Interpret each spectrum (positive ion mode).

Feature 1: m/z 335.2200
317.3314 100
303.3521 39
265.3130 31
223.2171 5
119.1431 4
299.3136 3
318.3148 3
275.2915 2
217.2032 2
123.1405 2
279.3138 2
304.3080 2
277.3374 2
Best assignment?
Tentative composition C20H31O4+. This ion alone may not settle the call. Much of the strong signal is not assigned to this ion. Retention 12.4 min.

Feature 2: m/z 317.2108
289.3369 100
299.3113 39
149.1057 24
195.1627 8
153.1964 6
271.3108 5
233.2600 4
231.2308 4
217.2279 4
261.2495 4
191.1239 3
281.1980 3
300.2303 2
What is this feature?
Composition C20H29O3+; not identified further. A better scan would help confirm this. Much of the strong signal is not assigned to this ion. Retention 12.4 min.

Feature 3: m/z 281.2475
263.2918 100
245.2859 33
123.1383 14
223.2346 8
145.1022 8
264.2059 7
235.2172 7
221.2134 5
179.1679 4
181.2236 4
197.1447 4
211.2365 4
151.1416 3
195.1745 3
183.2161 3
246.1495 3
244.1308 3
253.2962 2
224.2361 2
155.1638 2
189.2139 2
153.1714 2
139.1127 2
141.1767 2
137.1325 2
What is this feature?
Composition C18H33O2+; not identified further. A better scan would help confirm this. Much of the strong signal is not assigned to this ion. Retention 12.4 min.

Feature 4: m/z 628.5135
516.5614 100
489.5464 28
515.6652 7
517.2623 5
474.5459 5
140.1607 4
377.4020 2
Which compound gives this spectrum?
Likely inorganic or metal-containing ion. Confidence 0.80. Retention 12.5 min.

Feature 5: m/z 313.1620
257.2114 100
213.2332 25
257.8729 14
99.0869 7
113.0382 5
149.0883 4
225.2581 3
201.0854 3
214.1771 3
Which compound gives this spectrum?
Tentative composition C14H26NaO6+. A better scan would help confirm this. Much of the strong signal is not assigned to this ion. Retention 12.5 min.

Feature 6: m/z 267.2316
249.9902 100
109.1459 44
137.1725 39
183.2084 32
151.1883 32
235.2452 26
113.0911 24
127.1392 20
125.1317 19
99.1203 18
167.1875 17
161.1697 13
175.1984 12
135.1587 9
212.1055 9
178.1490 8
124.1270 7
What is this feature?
Composition C17H31O2+; not identified further. A better scan would help confirm this. Much of the strong signal is not assigned to this ion. Retention 12.6 min.

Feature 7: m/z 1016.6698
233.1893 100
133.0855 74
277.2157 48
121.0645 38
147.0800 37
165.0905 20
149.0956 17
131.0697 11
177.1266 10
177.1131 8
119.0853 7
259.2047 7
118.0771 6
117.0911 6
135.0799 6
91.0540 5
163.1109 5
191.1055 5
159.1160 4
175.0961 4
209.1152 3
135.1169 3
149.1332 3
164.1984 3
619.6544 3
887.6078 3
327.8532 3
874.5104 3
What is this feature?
Ion C50H98NO19+, likely [M+NH4]+ of C50H94O19; structure open. Confidence 0.72. Retention 12.7 min.
Candidates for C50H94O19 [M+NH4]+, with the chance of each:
- CC(C)(C)CC(C)(C)c1ccc(OCCOCCOCCOCCOCCOCCOCCOCCOCCOCCOCCOCCOCCOCCOCCOCCOCCOCCO)cc1, p=0.30
- CCCCCCCCc1ccc(OCCOCCOCCOCCOCCOCCOCCOCCOCCOCCOCCOCCOCCOCCOCCOCCOCCOCCO)cc1, p=0.28
- none of these, p=0.42

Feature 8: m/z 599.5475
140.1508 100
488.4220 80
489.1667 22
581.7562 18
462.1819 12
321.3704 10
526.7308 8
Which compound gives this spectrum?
Tentative composition C35H67N8+. A better scan would help confirm this. Retention 12.7 min.

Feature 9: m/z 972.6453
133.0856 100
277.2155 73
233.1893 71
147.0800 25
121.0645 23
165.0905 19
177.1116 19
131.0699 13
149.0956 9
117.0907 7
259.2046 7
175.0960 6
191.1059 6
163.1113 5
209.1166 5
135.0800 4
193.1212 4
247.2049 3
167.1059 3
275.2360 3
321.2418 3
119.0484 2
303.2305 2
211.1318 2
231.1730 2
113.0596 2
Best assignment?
Ion C48H94NO18+, likely [M+NH4]+ of C48H90O18; structure open. Confidence 0.71. Retention 12.7 min.
Candidates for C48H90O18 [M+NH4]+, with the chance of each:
- CC(C)(C)CC(C)(C)c1ccc(OCCOCCOCCOCCOCCOCCOCCOCCOCCOCCOCCOCCOCCOCCOCCOCCOCCO)cc1, p=0.20
- CCCCCCCCc1ccc(OCCOCCOCCOCCOCCOCCOCCOCCOCCOCCOCCOCCOCCOCCOCCOCCOCCO)cc1, p=0.18
- none of these, p=0.62

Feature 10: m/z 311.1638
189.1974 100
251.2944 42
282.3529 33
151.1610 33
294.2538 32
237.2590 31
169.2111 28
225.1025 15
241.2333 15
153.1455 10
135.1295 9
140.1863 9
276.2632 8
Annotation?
Composition C20H23O3+; not identified further. A better scan would help confirm this. Much of the strong signal is not assigned to this ion. Retention 12.8 min.

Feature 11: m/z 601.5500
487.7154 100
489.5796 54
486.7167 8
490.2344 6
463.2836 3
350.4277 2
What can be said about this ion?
Likely inorganic or metal-containing ion. Confidence 0.65. Retention 12.8 min.

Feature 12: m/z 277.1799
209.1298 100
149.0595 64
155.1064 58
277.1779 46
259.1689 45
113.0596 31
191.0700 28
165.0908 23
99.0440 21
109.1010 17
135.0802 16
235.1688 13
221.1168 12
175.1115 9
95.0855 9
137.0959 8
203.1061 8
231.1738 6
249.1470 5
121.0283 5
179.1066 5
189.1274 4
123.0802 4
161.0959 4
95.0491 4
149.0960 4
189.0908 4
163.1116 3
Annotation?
Mass differences fit H2O to 259.1689, C2H2O to 235.1688, C4H8 to 221.1168. Ion C17H25O3+, likely [M+H]+ of C17H24O3; structure open. Confidence 0.88. Retention 12.8 min.

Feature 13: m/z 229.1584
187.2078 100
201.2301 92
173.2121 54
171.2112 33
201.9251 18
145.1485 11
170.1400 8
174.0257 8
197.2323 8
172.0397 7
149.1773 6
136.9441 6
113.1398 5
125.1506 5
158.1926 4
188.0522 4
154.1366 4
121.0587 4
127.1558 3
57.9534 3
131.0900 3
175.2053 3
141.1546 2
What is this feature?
Composition C16H21O+; not identified further. A better scan would help confirm this. Much of the strong signal is not assigned to this ion. Retention 12.9 min.

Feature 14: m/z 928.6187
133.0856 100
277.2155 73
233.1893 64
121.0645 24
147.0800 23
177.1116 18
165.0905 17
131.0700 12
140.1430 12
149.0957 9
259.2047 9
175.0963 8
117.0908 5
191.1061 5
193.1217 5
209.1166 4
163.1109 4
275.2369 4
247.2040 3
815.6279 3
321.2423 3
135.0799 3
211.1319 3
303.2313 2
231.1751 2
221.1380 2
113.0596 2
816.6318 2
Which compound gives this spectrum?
[M+NH4]+ of C46H86O17; a weak lead is CCCCCCCCc1ccc(OCCOCCOCCOCCOCCOCCOCCOCCOCCOCCOCCOCCOCCOCCOCCOCCO)cc1 or something close to it. Confidence 0.50. Retention 12.9 min.
Candidates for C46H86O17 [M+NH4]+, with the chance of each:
- CC(C)(C)CC(C)(C)c1ccc(OCCOCCOCCOCCOCCOCCOCCOCCOCCOCCOCCOCCOCCOCCOCCOCCO)cc1, p=0.27
- CCCCCCCCc1ccc(OCCOCCOCCOCCOCCOCCOCCOCCOCCOCCOCCOCCOCCOCCOCCOCCO)cc1, p=0.13
- none of these, p=0.60

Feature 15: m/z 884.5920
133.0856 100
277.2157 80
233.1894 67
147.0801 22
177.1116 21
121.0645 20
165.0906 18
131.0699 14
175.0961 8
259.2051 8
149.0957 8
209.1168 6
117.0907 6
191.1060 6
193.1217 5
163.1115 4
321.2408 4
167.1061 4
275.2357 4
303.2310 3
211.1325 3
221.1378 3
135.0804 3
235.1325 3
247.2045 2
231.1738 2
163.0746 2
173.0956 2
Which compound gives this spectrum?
Ion C44H86NO16+, likely [M+NH4]+ of C44H82O16; structure open. Confidence 0.72. Retention 13.0 min.
Candidates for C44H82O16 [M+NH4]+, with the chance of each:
- CC(C)(C)CC(C)(C)c1ccc(OCCOCCOCCOCCOCCOCCOCCOCCOCCOCCOCCOCCOCCOCCOCCO)cc1, p=0.42
- CCCCCCCCc1ccc(OCCOCCOCCOCCOCCOCCOCCOCCOCCOCCOCCOCCOCCOCCOCCO)cc1, p=0.12
- none of these, p=0.46

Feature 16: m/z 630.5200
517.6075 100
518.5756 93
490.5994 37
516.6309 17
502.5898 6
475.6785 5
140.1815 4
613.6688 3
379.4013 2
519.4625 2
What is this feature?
Likely inorganic or metal-containing ion. Confidence 0.80. Retention 13.1 min.

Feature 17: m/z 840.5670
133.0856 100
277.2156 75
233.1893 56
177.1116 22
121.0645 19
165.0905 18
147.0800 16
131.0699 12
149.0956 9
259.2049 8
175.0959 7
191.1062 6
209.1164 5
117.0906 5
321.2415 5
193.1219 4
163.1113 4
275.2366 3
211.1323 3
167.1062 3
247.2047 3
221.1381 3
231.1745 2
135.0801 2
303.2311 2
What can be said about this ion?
Ion C42H82NO15+, likely [M+NH4]+ of C42H78O15; structure open. Confidence 0.90. Retention 13.1 min.
Candidates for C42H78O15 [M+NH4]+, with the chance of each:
- Triton X-100.14, CC(C)(C)CC(C)(C)c1ccc(OCCOCCOCCOCCOCCOCCOCCOCCOCCOCCOCCOCCOCCOCCO)cc1, p=0.45
- CCCCCCCCc1ccc(OCCOCCOCCOCCOCCOCCOCCOCCOCCOCCOCCOCCOCCOCCO)cc1, p=0.15
- none of these, p=0.40

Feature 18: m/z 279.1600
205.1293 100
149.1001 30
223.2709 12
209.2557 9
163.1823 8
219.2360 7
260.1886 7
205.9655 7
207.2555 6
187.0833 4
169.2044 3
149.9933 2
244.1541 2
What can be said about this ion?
Tentative composition C16H23O4+. A better scan would help confirm this. Much of the strong signal is not assigned to this ion. Retention 13.1 min.

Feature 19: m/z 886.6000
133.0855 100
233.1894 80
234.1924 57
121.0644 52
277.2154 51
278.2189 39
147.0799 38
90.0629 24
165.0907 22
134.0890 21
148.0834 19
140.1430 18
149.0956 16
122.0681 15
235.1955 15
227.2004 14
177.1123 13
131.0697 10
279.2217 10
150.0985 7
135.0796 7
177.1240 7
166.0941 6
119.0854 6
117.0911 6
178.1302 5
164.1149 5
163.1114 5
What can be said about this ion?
Tentative composition C44H86NO16+. The selected precursor is its M+2 isotope peak. Confidence 0.55. Retention 13.1 min.

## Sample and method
Sample origin: Homo sapiens
Mass spectrometer: LTQ Orbitrap Velos
Treatment: mock infection
Material: primary human airway epithelial cells
Time: 12 h
Method: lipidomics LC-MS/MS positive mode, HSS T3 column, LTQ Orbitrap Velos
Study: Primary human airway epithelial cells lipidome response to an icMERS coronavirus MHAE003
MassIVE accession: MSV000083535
